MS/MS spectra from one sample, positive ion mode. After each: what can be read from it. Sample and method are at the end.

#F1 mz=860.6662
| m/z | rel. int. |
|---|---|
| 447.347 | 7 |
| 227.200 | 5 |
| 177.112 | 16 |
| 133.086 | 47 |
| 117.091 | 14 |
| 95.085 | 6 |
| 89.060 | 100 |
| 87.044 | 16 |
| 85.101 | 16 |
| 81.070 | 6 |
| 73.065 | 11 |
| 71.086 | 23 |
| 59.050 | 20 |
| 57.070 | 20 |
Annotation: Ion formula probably C44H94NO14+. Retention 8.8 min.
Ranked candidates for C44H90O14 [M+NH4]+: CCCCCCCCCCCCCCCCCCOCCOCCOCCOCCOCCOCCOCCOCCOCCOCCOCCOCCOCCO, p=0.29 | something else, p=0.71
Annotated peaks: 57.070: C4H9+ | 59.050: C3H7O+ | 71.086: C5H11+ | 73.065: C4H9O+ | 81.070: C6H9+ | 85.101: C6H13+ | 87.044: C4H7O2+ | 89.060: C4H9O2+ | 95.085: C7H11+ | 117.091: C6H13O2+ | 177.112: C8H17O4+ | 227.200: C14H27O2+ | 447.347: C28H47O4+

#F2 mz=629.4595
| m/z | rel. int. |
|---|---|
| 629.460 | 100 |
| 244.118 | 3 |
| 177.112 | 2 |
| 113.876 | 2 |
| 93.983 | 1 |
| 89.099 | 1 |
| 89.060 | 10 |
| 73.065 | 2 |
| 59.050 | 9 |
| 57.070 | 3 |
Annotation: [M+Na]+ of C33H66O9; a weak lead is CCCCCCCCCCCCCCCCCC(=O)OCCOCCOCCOCCOCCOCCOCCOC or something close to it. Class: Fatty Acyls. This ion alone may not settle the call. Retention 8.8 min.
Annotated peaks: 57.070: C4H9+ | 59.050: C3H7O+ | 73.065: C4H9O+ | 629.460: C33H66NaO9+ (precursor)

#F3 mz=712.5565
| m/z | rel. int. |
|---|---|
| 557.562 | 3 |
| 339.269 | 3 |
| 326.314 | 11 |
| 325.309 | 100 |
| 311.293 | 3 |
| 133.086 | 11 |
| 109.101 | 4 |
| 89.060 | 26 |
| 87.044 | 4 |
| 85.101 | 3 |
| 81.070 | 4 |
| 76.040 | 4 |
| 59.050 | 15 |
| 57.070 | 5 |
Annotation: Ion formula probably C37H78NO11+. Retention 8.8 min.
Ranked candidates for C37H74O11 [M+NH4]+: CCCCCCCCCCCCCCCCCCC(=O)OCCOCCOCCOCCOCCOCCOCCOCCOCCO, p=0.44 | something else, p=0.56
Annotated peaks: 57.070: C4H9+ | 59.050: C3H7O+ | 325.309: C21H41O2+

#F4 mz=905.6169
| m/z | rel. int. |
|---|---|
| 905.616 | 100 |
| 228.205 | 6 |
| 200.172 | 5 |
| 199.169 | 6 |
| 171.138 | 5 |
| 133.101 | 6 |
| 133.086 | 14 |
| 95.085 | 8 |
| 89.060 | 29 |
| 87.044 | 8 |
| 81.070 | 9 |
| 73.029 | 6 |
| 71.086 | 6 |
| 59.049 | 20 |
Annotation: Ion C46H90NaO15+, likely [M+Na]+ of C46H90O15; structure open. This ion alone may not settle the call. Retention 8.8 min.
Annotated peaks: 59.049: C3H7O+ | 71.086: C5H11+ | 73.029: C3H5O2+ | 81.070: C6H9+ | 87.044: C4H7O2+ | 89.060: C4H9O2+ | 95.085: C7H11+ | 171.138: C10H19O2+ | 199.169: C12H23O2+ | 905.616: C46H90NaO15+ (precursor)

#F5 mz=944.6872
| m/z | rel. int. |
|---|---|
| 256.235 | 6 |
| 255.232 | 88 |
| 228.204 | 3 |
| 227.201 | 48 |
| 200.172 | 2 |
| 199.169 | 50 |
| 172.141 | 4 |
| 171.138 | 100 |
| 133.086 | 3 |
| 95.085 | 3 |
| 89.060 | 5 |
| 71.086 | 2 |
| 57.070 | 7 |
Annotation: Ion C48H98NO16+, likely [M+NH4]+ of C48H94O16; structure open. Class: Glycerolipids. Retention 8.8 min.
Ranked candidates for C48H94O16 [M+NH4]+: CCCCCCCCCCCCCC(=O)OCCOCCOCCOCCOCCOCCOCCOCCOCCOCCOCCOCCOCCOC(=O)CCCCCCC (in silico), p=0.11 | CCCCCCCCCCCC(=O)OCCOCCOCCOCCOCCOCCOCCOCCOCCOCCOCCOCCOCCOC(=O)CCCCCCCCC (in silico), p=0.10 | something else, p=0.79
Annotated peaks: 57.070: C4H9+ | 89.060: C4H9O2+ | 171.138: C10H19O2+ | 199.169: C12H23O2+ | 227.201: C14H27O2+ | 255.232: C16H31O2+

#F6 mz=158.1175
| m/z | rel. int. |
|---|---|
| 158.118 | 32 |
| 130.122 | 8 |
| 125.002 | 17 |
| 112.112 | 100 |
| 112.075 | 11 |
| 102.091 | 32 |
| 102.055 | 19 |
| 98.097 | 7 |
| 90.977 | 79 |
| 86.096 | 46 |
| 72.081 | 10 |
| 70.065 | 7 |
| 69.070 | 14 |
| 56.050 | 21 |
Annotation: Ion C8H16NO2+, likely [M+H]+ of C8H15NO2; structure open. Retention 8.8 min.
Ranked candidates for C8H15NO2 [M+H]+: 2-(ethenylamino)-4-methylpentanoic acid, C=CNC(CC(C)C)C(=O)O, p=0.07 | 2-methyl-4-(2-methylpropyl)-1,3-oxazolidin-5-one, CC(C)CC1NC(C)OC1=O, p=0.07 | something else, p=0.86
Annotated peaks: 56.050: C3H6N+ (C5H10O2 lost) | 69.070: C5H9+ (C3H7NO2 lost) | 70.065: C4H8N+ (C4H8O2 lost) | 72.081: C4H10N+ (C4H6O2 lost) | 86.096: C5H12N+ (C3H4O2 lost) | 98.097: C6H12N+ (C2H4O2 lost) | 102.055: C4H8NO2+ (C4H8 lost) | 102.091: C5H12NO+ (C3H4O lost) | 112.075: C6H10NO+ (C2H6O lost) | 112.112: C7H14N+ (CH2O2 lost) | 130.122: C7H16NO+ (CO lost) | 158.118: C8H16NO2+ (precursor)

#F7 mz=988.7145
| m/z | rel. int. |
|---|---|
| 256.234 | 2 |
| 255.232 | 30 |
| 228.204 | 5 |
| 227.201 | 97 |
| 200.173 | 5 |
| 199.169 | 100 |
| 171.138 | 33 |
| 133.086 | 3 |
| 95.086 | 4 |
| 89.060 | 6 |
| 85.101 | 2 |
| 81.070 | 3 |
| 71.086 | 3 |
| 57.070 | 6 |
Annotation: Ion C50H102NO17+, likely [M+NH4]+ of C50H98O17; structure open. Retention 8.7 min.
Ranked candidates for C50H98O17 [M+NH4]+: CCCCCCCCCCCC(=O)OCCOCCOCCOCCOCCOCCOCCOCCOCCOCCOCCOCCOCCOCCOC(=O)CCCCCCCCC (in silico), p=0.16 | something else, p=0.84
Annotated peaks: 57.070: C4H9+ | 89.060: C4H9O2+ | 171.138: C10H19O2+ | 199.169: C12H23O2+ | 227.201: C14H27O2+ | 255.232: C16H31O2+

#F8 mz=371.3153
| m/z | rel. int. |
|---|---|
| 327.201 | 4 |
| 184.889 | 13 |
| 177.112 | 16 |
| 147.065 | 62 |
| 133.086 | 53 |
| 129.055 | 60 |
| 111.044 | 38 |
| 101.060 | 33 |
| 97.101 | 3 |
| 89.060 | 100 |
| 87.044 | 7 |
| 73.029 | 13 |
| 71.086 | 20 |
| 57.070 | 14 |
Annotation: Likely Di(2-ethylhexyl) adipate, CCCCC(CC)COC(=O)CCCCC(=O)OCC(CC)CCCC (C22H42O4, [M+H]+). Class: Fatty Acyls. Retention 8.8 min.
Ranked candidates for C22H42O4 [M+H]+: Di(2-ethylhexyl) adipate, CCCCC(CC)COC(=O)CCCCC(=O)OCC(CC)CCCC, p=0.85 | something else, p=0.15
Annotated peaks: 57.070: C4H9+ (piece *CCCC) | 71.086: C5H11+ | 73.029: C3H5O2+ | 87.044: C4H7O2+ | 101.060: C5H9O2+ | 111.044: C6H7O2+ | 129.055: C6H9O3+ | 147.065: C6H11O4+

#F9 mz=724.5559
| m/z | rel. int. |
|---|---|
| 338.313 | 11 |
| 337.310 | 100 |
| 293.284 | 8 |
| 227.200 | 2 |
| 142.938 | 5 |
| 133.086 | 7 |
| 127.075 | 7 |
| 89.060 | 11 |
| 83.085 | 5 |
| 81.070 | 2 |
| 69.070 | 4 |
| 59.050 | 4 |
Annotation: Ion formula probably C38H78NO11+. This scan alone may not settle the call. Retention 8.8 min.
Ranked candidates for C38H74O11 [M+NH4]+: CCCCCCCCCCCC(=O)OCCOCCOCCOCCOCCOCCOCCOCCOC(=O)CCCCCCCCC, p=0.31 | CCCCCCCCCCCCCC(=O)OCCOCCOCCOCCOCCOCCOCCOCCOC(=O)CCCCCCC (in silico), p=0.04 | something else, p=0.65
Annotated peaks: 59.050: C3H7O+ | 83.085: C6H11+ | 127.075: C7H11O2+ | 293.284: C20H37O+ | 337.310: C22H41O2+

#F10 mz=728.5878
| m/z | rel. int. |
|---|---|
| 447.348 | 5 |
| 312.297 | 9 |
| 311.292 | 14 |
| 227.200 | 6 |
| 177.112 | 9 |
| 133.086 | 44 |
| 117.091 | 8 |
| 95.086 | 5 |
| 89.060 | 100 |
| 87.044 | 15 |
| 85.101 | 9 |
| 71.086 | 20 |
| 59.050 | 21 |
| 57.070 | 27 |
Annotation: [M+NH4]+ of C38H78O11; a weak lead is CCCCCCCCCCCCCCCCCCOCCOCCOCCOCCOCCOCCOCCOCCOCCOCCO or something close to it. Class: Organooxygen compounds. Retention 8.9 min.
Ranked candidates for C38H78O11 [M+NH4]+: CCCCCCCCCCCCCCCCCCOCCOCCOCCOCCOCCOCCOCCOCCOCCOCCO, p=0.66 | something else, p=0.34
Annotated peaks: 57.070: C4H9+ | 59.050: C3H7O+ | 71.086: C5H11+ | 85.101: C6H13+ | 87.044: C4H7O2+ | 95.086: C7H11+ | 117.091: C6H13O2+ | 227.200: C14H27O2+

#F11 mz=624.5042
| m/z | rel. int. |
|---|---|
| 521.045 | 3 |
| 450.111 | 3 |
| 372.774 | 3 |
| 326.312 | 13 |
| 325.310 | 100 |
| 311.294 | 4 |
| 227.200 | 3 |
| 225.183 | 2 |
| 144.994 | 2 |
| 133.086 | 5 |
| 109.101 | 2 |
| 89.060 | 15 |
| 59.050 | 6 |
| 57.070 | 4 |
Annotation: Ion formula probably C33H70NO9+. Retention 8.9 min.
Ranked candidates for C33H66O9 [M+NH4]+: CCCCCCCCCCCCCCCCCCC(=O)OCCOCCOCCOCCOCCOCCOCCO (in silico), p=0.15 | something else, p=0.85
Annotated peaks: 59.050: C3H7O+ | 325.310: C21H41O2+

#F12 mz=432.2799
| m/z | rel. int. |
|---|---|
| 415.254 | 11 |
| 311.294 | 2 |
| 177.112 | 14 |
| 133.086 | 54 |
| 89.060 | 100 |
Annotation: Likely Nonaethylene glycol, OCCOCCOCCOCCOCCOCCOCCOCCOCCO (C18H38O10, [M+NH4]+). Class: Organooxygen compounds. Retention 8.8 min.
Ranked candidates for C18H38O10 [M+NH4]+: Nonaethylene glycol, OCCOCCOCCOCCOCCOCCOCCOCCOCCO, p=0.87 | something else, p=0.13
Annotated peaks: 89.060: C4H9O2+ (piece *CCOCCO) | 177.112: C8H17O4+ (piece *CCOCCOCCOCCO) | 415.254: C18H39O10+ (NH3 lost)

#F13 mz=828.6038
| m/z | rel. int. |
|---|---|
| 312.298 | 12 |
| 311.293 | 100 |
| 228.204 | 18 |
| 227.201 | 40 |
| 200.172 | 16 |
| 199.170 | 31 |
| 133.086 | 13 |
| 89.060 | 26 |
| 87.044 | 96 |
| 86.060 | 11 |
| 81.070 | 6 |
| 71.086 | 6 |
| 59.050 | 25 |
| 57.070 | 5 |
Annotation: [M+NH4]+ of C42H82O14; a weak lead is CCCCCCCCCCCCCCCCCC(=O)OCCOCCOCCOCCOCCOCCOCCOCCOCCOCCOCCOC(C)=O or something close to it. Retention 8.8 min.
Ranked candidates for C42H82O14 [M+NH4]+: CCCCCCCCCCCCCCCCCC(=O)OCCOCCOCCOCCOCCOCCOCCOCCOCCOCCOCCOC(C)=O, p=0.64 | CCCCCCCCCCCCCCCCCC(=O)OCCOCCOCCOCCOCCOCCOCCOCCOCCOCCOCCC(=O)OC, p=0.05 | something else, p=0.31
Annotated peaks: 57.070: C4H9+ | 59.050: C3H7O+ | 71.086: C5H11+ | 81.070: C6H9+ | 87.044: C4H7O2+ | 89.060: C4H9O2+ | 199.170: C12H23O2+ | 227.201: C14H27O2+ | 311.293: C20H39O2+

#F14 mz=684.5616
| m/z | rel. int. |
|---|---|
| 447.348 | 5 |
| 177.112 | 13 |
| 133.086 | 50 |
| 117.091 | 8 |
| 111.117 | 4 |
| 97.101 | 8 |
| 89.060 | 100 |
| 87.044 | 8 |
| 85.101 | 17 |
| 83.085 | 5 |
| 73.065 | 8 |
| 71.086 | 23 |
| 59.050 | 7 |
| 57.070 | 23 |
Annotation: [M+NH4]+ of C36H74O10; a weak lead is CCCCCCCCCCCCCCCCCCOCCOCCOCCOCCOCCOCCOCCOCCOCCO or something close to it. Class: Organooxygen compounds. Retention 8.9 min.
Ranked candidates for C36H74O10 [M+NH4]+: CCCCCCCCCCCCCCCCCCOCCOCCOCCOCCOCCOCCOCCOCCOCCO, p=0.55 | something else, p=0.45
Annotated peaks: 57.070: C4H9+ | 59.050: C3H7O+ | 71.086: C5H11+ | 73.065: C4H9O+ | 83.085: C6H11+ | 85.101: C6H13+ | 87.044: C4H7O2+ | 97.101: C7H13+ | 111.117: C8H15+ | 117.091: C6H13O2+

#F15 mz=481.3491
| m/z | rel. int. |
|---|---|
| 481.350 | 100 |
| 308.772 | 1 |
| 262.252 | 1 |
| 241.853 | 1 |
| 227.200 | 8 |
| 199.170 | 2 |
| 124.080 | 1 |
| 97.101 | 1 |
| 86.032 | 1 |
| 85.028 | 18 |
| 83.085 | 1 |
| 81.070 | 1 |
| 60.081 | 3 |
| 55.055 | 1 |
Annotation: Ion C26H50NaO6+, likely [M+Na]+ of C26H50O6; structure open. This ion alone may not settle the call. Retention 8.9 min.
Annotated peaks: 81.070: C6H9+ | 83.085: C6H11+ | 85.028: C4H5O2+ | 97.101: C7H13+ | 199.170: C12H23O2+ | 227.200: C14H27O2+ | 481.350: C26H50NaO6+ (precursor)

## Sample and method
Species: Homo sapiens
Mass spectrometer: Q Exactive
Study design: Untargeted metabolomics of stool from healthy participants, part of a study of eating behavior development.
Sample metadata: material: stool; extract: ethanol-water (9:1); clinical group: healthy; method: C18 RP-UHPLC, Q Exactive, positive mode
Project: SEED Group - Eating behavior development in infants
